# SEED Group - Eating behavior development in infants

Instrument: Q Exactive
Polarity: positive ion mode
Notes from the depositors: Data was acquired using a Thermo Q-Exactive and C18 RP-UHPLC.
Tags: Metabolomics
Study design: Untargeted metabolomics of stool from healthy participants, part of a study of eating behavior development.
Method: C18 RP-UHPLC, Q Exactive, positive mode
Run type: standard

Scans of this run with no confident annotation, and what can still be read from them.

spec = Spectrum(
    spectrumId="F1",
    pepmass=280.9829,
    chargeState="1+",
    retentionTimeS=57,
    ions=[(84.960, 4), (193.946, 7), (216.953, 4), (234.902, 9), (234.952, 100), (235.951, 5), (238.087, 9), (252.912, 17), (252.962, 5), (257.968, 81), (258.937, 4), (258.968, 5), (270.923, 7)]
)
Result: Reads as inorganic or metal-containing ion.

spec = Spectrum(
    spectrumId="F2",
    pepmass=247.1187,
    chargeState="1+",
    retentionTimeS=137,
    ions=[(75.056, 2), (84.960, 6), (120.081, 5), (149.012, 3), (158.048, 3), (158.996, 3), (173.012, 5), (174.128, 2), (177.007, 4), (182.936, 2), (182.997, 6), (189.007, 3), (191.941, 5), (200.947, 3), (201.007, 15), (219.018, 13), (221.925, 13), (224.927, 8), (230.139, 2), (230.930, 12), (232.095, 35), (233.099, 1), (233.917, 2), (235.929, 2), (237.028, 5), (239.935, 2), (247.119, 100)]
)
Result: Ion formula probably C12H15N4O2+.

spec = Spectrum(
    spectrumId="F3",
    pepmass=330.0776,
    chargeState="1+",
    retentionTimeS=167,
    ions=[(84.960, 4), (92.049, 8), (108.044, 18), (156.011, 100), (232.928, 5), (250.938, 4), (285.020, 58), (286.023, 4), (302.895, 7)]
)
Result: Neutral losses: C2H7N to 285.020. By mass alone: 108.044 C6H6NO+, 92.049 C6H6N+. No confident formula. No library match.

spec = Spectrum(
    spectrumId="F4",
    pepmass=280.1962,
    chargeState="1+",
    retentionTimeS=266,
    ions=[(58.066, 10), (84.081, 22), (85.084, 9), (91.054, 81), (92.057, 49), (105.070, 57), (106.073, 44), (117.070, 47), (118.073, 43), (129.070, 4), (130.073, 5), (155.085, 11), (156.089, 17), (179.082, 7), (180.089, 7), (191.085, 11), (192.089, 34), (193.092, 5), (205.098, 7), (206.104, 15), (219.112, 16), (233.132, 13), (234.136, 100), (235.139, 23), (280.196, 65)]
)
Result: By mass alone: 58.066 C3H8N+. No confident formula. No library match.

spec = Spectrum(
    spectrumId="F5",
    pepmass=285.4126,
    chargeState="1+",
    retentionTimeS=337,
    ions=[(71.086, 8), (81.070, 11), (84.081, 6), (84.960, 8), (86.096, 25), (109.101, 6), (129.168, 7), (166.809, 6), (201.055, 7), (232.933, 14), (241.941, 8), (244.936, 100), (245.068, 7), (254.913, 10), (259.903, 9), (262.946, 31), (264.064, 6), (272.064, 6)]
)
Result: By mass alone: 84.081 C5H10N+, 81.070 C6H9+, 71.086 C5H11+. No confident formula. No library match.

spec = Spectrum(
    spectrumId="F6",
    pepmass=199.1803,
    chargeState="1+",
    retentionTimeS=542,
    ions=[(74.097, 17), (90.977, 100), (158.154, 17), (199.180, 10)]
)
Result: Ion formula probably C11H23N2O+. Some main peaks are unassigned, so the spectrum may be mixed.
